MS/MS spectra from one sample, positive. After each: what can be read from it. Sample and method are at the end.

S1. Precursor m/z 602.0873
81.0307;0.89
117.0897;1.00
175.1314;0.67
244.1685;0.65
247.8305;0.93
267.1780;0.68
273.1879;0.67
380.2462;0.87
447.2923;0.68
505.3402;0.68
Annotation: Unknown. tR 9.3 min.

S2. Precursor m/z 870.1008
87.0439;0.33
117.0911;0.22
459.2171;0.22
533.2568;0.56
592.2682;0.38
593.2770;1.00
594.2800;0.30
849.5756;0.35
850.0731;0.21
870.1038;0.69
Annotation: Low-mass fragments fit 117.0911 C6H13O2+, 87.0439 C4H7O2+. tR 9.4 min.

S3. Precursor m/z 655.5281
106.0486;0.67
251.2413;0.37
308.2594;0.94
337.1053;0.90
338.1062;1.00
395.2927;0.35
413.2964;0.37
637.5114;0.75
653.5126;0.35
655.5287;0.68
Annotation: Composition C42H71O5+; not identified further. A better scan would help confirm this. tR 9.4 min.

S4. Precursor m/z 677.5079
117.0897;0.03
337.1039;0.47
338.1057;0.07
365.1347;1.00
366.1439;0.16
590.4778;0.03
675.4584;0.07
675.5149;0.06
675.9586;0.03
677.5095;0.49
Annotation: Best ion formula, uncertain: C37H70N2NaO7+. tR 9.4 min.

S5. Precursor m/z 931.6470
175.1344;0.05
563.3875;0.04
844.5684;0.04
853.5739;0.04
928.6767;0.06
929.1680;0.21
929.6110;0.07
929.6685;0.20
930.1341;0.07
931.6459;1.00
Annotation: No annotation. tR 9.5 min.

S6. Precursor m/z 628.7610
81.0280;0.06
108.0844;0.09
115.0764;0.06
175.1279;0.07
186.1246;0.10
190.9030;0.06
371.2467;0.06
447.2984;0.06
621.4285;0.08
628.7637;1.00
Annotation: Likely inorganic or metal-containing ion. A better scan would help confirm this. tR 9.5 min.

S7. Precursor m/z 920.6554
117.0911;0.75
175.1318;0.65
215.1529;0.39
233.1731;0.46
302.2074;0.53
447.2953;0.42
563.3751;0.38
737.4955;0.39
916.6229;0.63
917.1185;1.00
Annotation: Low-mass fragments fit 117.0911 C6H13O2+. tR 9.5 min.

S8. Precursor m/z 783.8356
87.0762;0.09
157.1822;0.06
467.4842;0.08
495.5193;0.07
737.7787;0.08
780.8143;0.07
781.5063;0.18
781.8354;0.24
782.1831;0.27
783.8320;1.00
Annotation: Unknown. tR 9.6 min.

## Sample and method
Sample origin: Homo sapiens
Mass spectrometer: maXis
Material: feces
Data set: Danone fermentation study
Accession: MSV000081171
